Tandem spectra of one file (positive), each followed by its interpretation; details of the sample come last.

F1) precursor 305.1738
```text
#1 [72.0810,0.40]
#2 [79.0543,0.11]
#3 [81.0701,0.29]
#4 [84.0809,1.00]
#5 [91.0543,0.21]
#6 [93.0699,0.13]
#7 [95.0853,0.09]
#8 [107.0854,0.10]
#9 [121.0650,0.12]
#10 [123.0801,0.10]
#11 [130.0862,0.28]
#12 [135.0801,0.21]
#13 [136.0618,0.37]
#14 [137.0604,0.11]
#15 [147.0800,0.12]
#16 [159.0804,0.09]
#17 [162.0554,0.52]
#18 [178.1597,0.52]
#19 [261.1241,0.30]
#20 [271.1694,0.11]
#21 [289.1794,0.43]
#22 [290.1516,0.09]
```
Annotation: By mass alone: 137.0604 C8H9O2+, 136.0618 C5H6N5+, 130.0862 C6H12NO2+, 121.0650 C8H9O+, 107.0854 C8H11+, 95.0853 C7H11+, 93.0699 C7H9+, 91.0543 C7H7+, 84.0809 C5H10N+, 81.0701 C6H9+, 79.0543 C6H7+, 72.0810 C4H10N+. Possible markers: 136.0618 (protonated adenine), 91.0543 (benzyl or tropylium), 84.0809 (lysine or pipecolate immonium). Formula: undetermined. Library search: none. Elutes at 172 s.

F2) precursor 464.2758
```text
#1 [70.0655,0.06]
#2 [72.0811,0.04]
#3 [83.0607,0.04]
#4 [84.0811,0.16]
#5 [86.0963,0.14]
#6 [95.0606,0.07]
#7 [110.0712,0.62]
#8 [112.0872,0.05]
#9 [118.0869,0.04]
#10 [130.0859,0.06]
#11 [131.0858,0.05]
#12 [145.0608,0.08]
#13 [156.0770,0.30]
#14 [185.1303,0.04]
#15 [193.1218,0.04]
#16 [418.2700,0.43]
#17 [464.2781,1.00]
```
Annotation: Losses from the precursor: CH2O2 to 418.2700. Tentative formulas, best first: C24H38N3O6+ (96% of fragment height). If right, neutral C24H37N3O6, [M+H]+. Assuming C24H38N3O6+: fragments: 418.2700 C23H36N3O4+, 193.1218 C12H17O2+, 156.0770 C6H10N3O2+, 145.0608 C5H9N2O3+, 131.0858 C10H11+, 130.0859 C6H12NO2+, 118.0869 C5H12NO2+, 112.0872 C5H10N3+, 110.0712 C5H8N3+, 95.0606 C5H7N2+, 86.0963 C5H12N+, 84.0811 C5H10N+, 83.0607 C4H7N2+, 72.0811 C4H10N+, 70.0655 C4H8N+. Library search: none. Elutes at 175 s.

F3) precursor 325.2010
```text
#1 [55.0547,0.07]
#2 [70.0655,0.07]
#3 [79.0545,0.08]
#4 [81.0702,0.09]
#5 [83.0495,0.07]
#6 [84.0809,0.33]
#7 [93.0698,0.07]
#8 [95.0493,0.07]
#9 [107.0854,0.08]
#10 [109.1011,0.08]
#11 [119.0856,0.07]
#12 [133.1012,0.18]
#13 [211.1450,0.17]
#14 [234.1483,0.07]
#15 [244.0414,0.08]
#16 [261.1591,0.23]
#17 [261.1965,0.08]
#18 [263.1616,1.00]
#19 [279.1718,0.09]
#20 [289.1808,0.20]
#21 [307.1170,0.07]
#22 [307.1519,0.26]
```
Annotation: Losses from the precursor: 2 H2O to 289.1808. By mass alone: 133.1012 C10H13+, 119.0856 C9H11+, 109.1011 C8H13+, 107.0854 C8H11+, 95.0493 C6H7O+, 93.0698 C7H9+, 84.0809 C5H10N+, 83.0495 C5H7O+, 81.0702 C6H9+, 79.0545 C6H7+, 70.0655 C4H8N+, 55.0547 C4H7+. Possible markers: 84.0809 (lysine or pipecolate immonium). Formula: undetermined. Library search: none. Elutes at 176 s.

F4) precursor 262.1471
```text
#1 [67.0546,0.17] "C5H7+"
#2 [74.0062,0.06] "C2H4NS+"
#3 [81.0700,0.35] "C6H9+"
#4 [84.0809,0.05] "C5H10N+"
#5 [91.0543,0.06] "C7H7+"
#6 [93.0698,0.06] "C7H9+"
#7 [95.0856,0.08] "C7H11+"
#8 [105.0699,0.06] "C8H9+"
#9 [107.0854,0.06] "C8H11+"
#10 [116.0706,0.05] "C5H10NO2+"
#11 [119.0857,0.06] "C9H11+"
#12 [120.0115,0.07] "C3H6NO2S+"
#13 [120.0808,0.23] "C8H10N+"
#14 [123.1164,0.14] "C9H15+"
#15 [133.1014,0.07] "C10H13+"
#16 [141.1273,0.27] "C9H17O+"
#17 [151.0396,0.05]
#18 [172.1154,0.08] "C9H18NS+ loss of C3H6O3"
#19 [216.1049,0.08] "C10H18NO2S+ loss of C2H6O"
#20 [216.1410,0.25] "C11H22NOS+ loss of CH2O2"
#21 [245.1162,0.05]
#22 [262.1468,1.00] "C12H24NO3S+ (precursor)"
```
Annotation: C12H24NO3S+; most likely C12H23NO3S as [M+H]+. No structure assigned. Elutes at 192 s.

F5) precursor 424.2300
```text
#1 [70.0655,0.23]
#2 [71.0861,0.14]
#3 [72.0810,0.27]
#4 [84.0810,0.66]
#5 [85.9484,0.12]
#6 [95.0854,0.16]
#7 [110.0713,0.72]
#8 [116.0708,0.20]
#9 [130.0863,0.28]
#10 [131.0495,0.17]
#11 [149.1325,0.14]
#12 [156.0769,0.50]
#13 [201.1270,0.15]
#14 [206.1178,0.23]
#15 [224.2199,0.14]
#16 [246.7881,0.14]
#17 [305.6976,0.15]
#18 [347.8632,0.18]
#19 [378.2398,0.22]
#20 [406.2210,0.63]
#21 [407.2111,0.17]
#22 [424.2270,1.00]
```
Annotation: Losses from the precursor: H2O to 406.2210. By mass alone: 156.0769 C6H10N3O2+, 149.1325 C11H17+, 130.0863 C6H12NO2+, 116.0708 C5H10NO2+, 110.0713 C5H8N3+, 95.0854 C7H11+, 84.0810 C5H10N+, 72.0810 C4H10N+, 71.0861 C5H11+, 70.0655 C4H8N+. Possible markers: 110.0713 (histidine immonium), 84.0810 (lysine or pipecolate immonium), 70.0655 (proline immonium). Tentative formulas, best first: C18H30N7O5+ (76% of fragment height). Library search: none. Elutes at 203 s.

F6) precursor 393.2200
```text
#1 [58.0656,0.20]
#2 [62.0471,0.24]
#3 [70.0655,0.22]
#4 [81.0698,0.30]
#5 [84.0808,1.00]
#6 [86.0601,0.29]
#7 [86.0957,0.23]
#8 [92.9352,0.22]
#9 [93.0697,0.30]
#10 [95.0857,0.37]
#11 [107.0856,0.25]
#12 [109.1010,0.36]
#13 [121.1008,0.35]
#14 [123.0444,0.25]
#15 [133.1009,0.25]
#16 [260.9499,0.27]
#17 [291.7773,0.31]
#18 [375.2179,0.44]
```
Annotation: By mass alone: 133.1009 C10H13+, 123.0444 C7H7O2+, 121.1008 C9H13+, 109.1010 C8H13+, 107.0856 C8H11+, 95.0857 C7H11+, 93.0697 C7H9+, 86.0601 C4H8NO+, 84.0808 C5H10N+, 81.0698 C6H9+, 70.0655 C4H8N+, 58.0656 C3H8N+. Possible markers: 84.0808 (lysine or pipecolate immonium), 70.0655 (proline immonium). Formula: undetermined. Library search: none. Elutes at 227 s.

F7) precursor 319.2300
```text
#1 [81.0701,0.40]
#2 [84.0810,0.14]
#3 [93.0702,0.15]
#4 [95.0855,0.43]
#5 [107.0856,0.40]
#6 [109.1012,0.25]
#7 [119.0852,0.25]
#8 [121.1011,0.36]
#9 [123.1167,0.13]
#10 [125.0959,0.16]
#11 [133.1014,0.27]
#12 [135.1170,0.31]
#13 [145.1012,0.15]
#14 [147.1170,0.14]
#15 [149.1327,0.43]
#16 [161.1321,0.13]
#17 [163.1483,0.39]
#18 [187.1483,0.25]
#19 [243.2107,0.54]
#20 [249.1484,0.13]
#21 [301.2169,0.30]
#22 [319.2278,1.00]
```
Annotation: By mass alone: 119.0852 C9H11+, 109.1012 C8H13+, 107.0856 C8H11+, 95.0855 C7H11+, 93.0702 C7H9+, 84.0810 C5H10N+, 81.0701 C6H9+. Possible markers: 84.0810 (lysine or pipecolate immonium). Formula: undetermined. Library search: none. Elutes at 228 s.

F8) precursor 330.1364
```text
#1 [67.0546,0.06] "C5H7+"
#2 [79.0542,0.04] "C6H7+"
#3 [81.0699,0.06] "C6H9+"
#4 [91.0540,0.04] "C7H7+"
#5 [93.0699,0.11] "C7H9+"
#6 [95.0855,0.15] "C7H11+"
#7 [107.0857,0.06] "C8H11+"
#8 [119.0856,0.06] "C9H11+"
#9 [121.1014,0.05] "C9H13+"
#10 [123.0804,0.13] "C8H11O+"
#11 [130.1227,0.12] "C7H16NO+"
#12 [133.0654,0.04] "C9H9O+"
#13 [145.1013,0.04] "C11H13+"
#14 [148.0737,0.10]
#15 [240.1060,0.06] "C12H18NO2S+ loss of C3H6O3"
#16 [266.1222,0.20] "C14H20NO2S+ loss of CH2O2 + H2O"
#17 [268.0982,0.04]
#18 [284.1310,0.53] "C14H22NO3S+ loss of CH2O2"
#19 [286.1099,0.06] "C13H20NO4S+ loss of C2H4O"
#20 [302.1426,0.04] "C14H24NO4S+ loss of CO"
#21 [312.1261,0.78] "C15H22NO4S+ loss of H2O"
#22 [330.1370,1.00] "C15H24NO5S+ (precursor)"
```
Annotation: Tentative composition C15H24NO5S+. Elutes at 245 s.

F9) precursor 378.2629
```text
#1 [55.0547,0.04] "C4H7+"
#2 [67.0546,0.04] "C5H7+"
#3 [69.0703,0.03] "C5H9+"
#4 [71.0495,0.03] "C4H7O+"
#5 [79.0545,0.03] "C6H7+"
#6 [81.0702,0.04] "C6H9+"
#7 [84.0764,0.03]
#8 [84.0809,0.15] "C5H10N+"
#9 [85.0647,0.03] "C5H9O+"
#10 [93.0699,0.03] "C7H9+"
#11 [95.0856,0.04] "C7H11+"
#12 [109.1013,0.03] "C8H13+"
#13 [119.0859,0.03] "C9H11+"
#14 [125.0961,0.02] "C8H13O+"
#15 [130.0867,0.03] "C6H12NO2+"
#16 [147.1172,0.03] "C11H15+"
#17 [151.1101,0.02]
#18 [171.1168,0.03] "C13H15+"
#19 [185.0955,0.03] "C13H13O+"
#20 [260.2017,0.04] "C17H26NO+"
#21 [278.2125,0.05] "C17H28NO2+"
#22 [378.2644,1.00] "C22H36NO4+ (precursor)"
```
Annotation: Tentative composition C22H36NO4+. Elutes at 247 s.

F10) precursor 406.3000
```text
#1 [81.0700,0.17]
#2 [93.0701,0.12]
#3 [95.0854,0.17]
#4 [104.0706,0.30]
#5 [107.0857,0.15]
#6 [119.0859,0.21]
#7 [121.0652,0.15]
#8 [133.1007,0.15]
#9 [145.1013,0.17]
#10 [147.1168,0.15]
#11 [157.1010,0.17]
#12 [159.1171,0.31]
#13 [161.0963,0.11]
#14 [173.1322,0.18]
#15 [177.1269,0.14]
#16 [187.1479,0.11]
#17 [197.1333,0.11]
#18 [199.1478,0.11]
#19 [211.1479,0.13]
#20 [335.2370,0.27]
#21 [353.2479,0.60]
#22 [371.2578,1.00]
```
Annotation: By mass alone: 173.1322 C13H17+, 159.1171 C12H15+, 157.1010 C12H13+, 147.1168 C11H15+, 145.1013 C11H13+, 133.1007 C10H13+, 121.0652 C8H9O+, 119.0859 C9H11+, 107.0857 C8H11+, 104.0706 C4H10NO2+, 95.0854 C7H11+, 93.0701 C7H9+, 81.0700 C6H9+. Formula: undetermined. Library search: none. Elutes at 252 s.

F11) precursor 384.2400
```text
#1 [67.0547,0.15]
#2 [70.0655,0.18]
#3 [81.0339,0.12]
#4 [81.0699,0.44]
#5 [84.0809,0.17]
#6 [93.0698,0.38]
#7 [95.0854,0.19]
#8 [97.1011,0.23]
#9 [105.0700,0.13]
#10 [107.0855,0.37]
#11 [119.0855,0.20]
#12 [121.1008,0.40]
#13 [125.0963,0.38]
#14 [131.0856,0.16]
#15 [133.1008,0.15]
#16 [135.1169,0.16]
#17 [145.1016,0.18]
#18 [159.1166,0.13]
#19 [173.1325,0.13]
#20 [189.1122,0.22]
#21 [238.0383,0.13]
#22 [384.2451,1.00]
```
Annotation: By mass alone: 173.1325 C13H17+, 159.1166 C12H15+, 145.1016 C11H13+, 135.1169 C10H15+, 133.1008 C10H13+, 131.0856 C10H11+, 125.0963 C8H13O+, 121.1008 C9H13+, 119.0855 C9H11+, 107.0855 C8H11+, 105.0700 C8H9+, 97.1011 C7H13+, 95.0854 C7H11+, 93.0698 C7H9+, 84.0809 C5H10N+, 81.0699 C6H9+, 81.0339 C5H5O+, 70.0655 C4H8N+, 67.0547 C5H7+. Possible markers: 84.0809 (lysine or pipecolate immonium), 70.0655 (proline immonium). Formula: undetermined. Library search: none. Elutes at 254 s.

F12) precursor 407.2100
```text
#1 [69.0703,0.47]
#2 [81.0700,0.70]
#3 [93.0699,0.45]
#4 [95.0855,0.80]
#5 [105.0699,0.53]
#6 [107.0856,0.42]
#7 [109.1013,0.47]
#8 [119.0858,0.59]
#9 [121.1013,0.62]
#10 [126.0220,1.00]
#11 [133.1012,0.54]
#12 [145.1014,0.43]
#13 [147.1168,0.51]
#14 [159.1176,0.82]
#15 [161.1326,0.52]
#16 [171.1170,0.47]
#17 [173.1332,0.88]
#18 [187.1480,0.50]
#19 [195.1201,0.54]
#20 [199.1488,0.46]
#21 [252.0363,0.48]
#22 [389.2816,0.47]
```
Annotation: By mass alone: 173.1332 C13H17+, 171.1170 C13H15+, 161.1326 C12H17+, 147.1168 C11H15+, 145.1014 C11H13+, 133.1012 C10H13+, 121.1013 C9H13+, 119.0858 C9H11+, 109.1013 C8H13+, 107.0856 C8H11+, 105.0699 C8H9+, 95.0855 C7H11+, 93.0699 C7H9+, 81.0700 C6H9+, 69.0703 C5H9+. Formula: undetermined. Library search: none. Elutes at 273 s.

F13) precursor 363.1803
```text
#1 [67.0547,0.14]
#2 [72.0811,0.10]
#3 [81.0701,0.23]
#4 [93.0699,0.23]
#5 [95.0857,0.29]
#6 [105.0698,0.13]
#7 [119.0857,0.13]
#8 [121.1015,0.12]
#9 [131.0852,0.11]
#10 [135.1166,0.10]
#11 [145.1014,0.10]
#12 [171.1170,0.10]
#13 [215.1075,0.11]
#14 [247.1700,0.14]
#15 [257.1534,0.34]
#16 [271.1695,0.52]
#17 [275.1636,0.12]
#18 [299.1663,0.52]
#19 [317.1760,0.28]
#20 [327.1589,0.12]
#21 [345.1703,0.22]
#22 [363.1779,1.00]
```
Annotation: Losses from the precursor: H2O to 345.1703, 2 H2O to 327.1589, CH2O2 to 317.1760. By mass alone: 171.1170 C13H15+, 145.1014 C11H13+, 135.1166 C10H15+, 131.0852 C10H11+, 121.1015 C9H13+, 119.0857 C9H11+, 105.0698 C8H9+, 95.0857 C7H11+, 93.0699 C7H9+, 81.0701 C6H9+, 72.0811 C4H10N+, 67.0547 C5H7+. Formula: undetermined. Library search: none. Elutes at 290 s.

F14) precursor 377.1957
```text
#1 [67.0546,0.18] "C5H7+"
#2 [71.0859,0.20] "C5H11+"
#3 [81.0700,0.29] "C6H9+"
#4 [93.0697,0.19] "C7H9+"
#5 [105.0704,0.24] "C8H9+"
#6 [109.1013,0.23] "C8H13+"
#7 [111.0439,0.73] "C6H7O2+"
#8 [119.0853,0.28] "C9H11+"
#9 [133.1010,0.18] "C10H13+"
#10 [149.1318,0.27] "C11H17+"
#11 [159.1165,0.31] "C12H15+"
#12 [161.1331,0.21] "C12H17+"
#13 [175.1495,0.24]
#14 [177.1276,0.35] "C12H17O+"
#15 [187.1112,0.19] "C13H15O+"
#16 [219.1386,0.29] "C14H19O2+"
#17 [247.1342,0.22]
#18 [250.8137,0.17]
#19 [265.1437,0.17] "C15H21O4+"
#20 [335.1899,1.00]
#21 [359.2232,0.27]
#22 [377.1930,0.61] "C21H29O6+ (precursor)"
```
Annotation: Tentative composition C21H29O6+. Elutes at 301 s.

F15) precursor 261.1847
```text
#1 [79.0545,0.31] "C6H7+"
#2 [81.0701,0.59] "C6H9+"
#3 [91.0543,0.30] "C7H7+"
#4 [93.0700,0.66] "C7H9+"
#5 [95.0857,0.56] "C7H11+"
#6 [105.0701,0.40] "C8H9+"
#7 [107.0857,0.62] "C8H11+"
#8 [109.1014,0.41] "C8H13+"
#9 [119.0857,0.56] "C9H11+"
#10 [121.1012,0.70] "C9H13+"
#11 [131.0856,0.47] "C10H11+"
#12 [133.1012,0.58] "C10H13+"
#13 [135.1167,0.44] "C10H15+"
#14 [145.1011,0.55] "C11H13+"
#15 [147.1171,0.62] "C11H15+"
#16 [149.1326,0.33] "C11H17+"
#17 [159.1168,0.46] "C12H15+"
#18 [161.1326,0.45] "C12H17+"
#19 [173.1328,0.54] "C13H17+ loss of C4H8O2"
#20 [187.1486,0.32] "C14H19+ loss of C3H6O2"
#21 [243.2110,1.00]
#22 [261.1853,0.96] "C17H25O2+ (precursor)"
```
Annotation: Ion formula C17H25O2+; adduct and structure open. Elutes at 323 s.

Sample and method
Source: Mus musculus
Instrument: Q Exactive
Study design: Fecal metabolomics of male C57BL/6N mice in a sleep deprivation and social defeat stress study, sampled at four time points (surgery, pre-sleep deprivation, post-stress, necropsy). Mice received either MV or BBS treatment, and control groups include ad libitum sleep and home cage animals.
Sleep: ad libitum
Strain: C57BL/6N
Extract: methanol-water (1:1)
Latitude and longitude as deposited: 42.06 N, 87.67 W
Treatment: MV
Time: post stress
Method: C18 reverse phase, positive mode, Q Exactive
Material: stool
Study: ONR Primary - Stool
MassIVE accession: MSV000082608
